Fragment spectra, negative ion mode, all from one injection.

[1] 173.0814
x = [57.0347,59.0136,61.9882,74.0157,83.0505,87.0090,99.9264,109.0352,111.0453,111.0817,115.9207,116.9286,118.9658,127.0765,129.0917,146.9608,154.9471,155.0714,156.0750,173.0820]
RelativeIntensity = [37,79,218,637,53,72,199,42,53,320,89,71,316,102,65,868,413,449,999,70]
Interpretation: Composition C8H13O4-; not identified further. Much of the strong signal is not assigned to this ion. The spectrum may be mixed. Observed at 12.6 min. Energy setting: 40.

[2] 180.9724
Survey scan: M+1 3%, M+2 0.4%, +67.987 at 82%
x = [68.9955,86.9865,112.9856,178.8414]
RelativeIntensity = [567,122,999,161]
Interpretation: [M-H+HCOONa]- of C2HF3O2, probably Trifluoroacetic acid, O=C(O)C(F)(F)F. This ion alone may not settle the call. Observed at 12.6 min. Energy setting: 40.
Fragment ions: 112.9856: C2F3O2- loss of CHNaO2; 86.9865: CHFNaO2- loss of C2F2O2; 68.9955: CF3-

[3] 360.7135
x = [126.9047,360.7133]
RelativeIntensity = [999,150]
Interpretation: Reads as inorganic or metal-containing ion. Observed at 12.7 min. Energy setting: 40.

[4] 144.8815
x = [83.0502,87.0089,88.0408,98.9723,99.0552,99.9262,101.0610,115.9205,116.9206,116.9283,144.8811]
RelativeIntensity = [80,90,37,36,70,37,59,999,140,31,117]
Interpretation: No confident match or formula. The spectrum may be mixed. Observed at 12.6 min. Energy setting: 40.

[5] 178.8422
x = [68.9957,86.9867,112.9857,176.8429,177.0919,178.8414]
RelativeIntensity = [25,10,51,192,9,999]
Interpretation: Reads as inorganic or metal-containing ion. Observed at 12.6 min. Energy setting: 40.

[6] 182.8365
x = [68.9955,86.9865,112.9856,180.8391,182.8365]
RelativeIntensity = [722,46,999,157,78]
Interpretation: Reads as inorganic or metal-containing ion. The spectrum may be mixed. Observed at 12.6 min. Energy setting: 40.

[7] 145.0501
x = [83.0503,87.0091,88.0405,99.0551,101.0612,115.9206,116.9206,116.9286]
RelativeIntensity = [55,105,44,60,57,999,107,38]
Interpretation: Composition C6H9O4-; not identified further. Much of the strong signal is not assigned to this ion. The spectrum may be mixed. Observed at 12.7 min. Energy setting: 40.

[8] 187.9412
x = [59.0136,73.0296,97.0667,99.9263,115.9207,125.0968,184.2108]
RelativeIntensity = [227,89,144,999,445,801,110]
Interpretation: No annotation. Observed at 12.7 min. Energy setting: 40.

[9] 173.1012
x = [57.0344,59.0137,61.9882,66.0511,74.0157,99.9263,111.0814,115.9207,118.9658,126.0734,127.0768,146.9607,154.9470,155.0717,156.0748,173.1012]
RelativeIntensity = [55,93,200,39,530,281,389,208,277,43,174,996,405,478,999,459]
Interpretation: Neutral losses: NH3 to 156.0748. Observed at 12.7 min. Energy setting: 40.

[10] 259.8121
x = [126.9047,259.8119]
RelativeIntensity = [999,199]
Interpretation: Reads as inorganic or metal-containing ion. Observed at 12.7 min. Energy setting: 40.

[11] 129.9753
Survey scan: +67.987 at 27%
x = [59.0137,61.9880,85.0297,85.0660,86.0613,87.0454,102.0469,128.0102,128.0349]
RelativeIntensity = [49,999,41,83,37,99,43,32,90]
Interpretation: Unknown. Observed at 12.7 min. Energy setting: 40.

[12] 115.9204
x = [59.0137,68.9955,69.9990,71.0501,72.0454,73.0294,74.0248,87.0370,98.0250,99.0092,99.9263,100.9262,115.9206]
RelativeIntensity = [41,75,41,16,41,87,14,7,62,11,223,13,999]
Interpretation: Unassigned. Observed at 12.7 min. Energy setting: 40.

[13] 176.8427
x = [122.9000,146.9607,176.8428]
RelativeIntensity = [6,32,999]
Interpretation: Reads as inorganic or metal-containing ion. This scan alone may not settle the call. Observed at 12.6 min. Energy setting: 40.

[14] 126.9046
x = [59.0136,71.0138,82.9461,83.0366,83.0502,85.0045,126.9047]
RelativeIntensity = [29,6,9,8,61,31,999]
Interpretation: Unknown. Observed at 12.6 min. Energy setting: 40.

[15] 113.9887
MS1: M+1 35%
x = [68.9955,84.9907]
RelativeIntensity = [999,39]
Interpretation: [M-H]- of C2HF3O2, probably Trifluoroacetic acid, O=C(O)C(F)(F)F. Class: Carboxylic acids and derivatives. The selected precursor is its M+1 isotope peak. Observed at 12.6 min. Energy setting: 40.

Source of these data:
Organism: Caenorhabditis elegans
Sample metadata: treatment: heat shock; method: negative mode; fraction: 4-4.5 min; fractionation: fraction 4-4.5 min
Title: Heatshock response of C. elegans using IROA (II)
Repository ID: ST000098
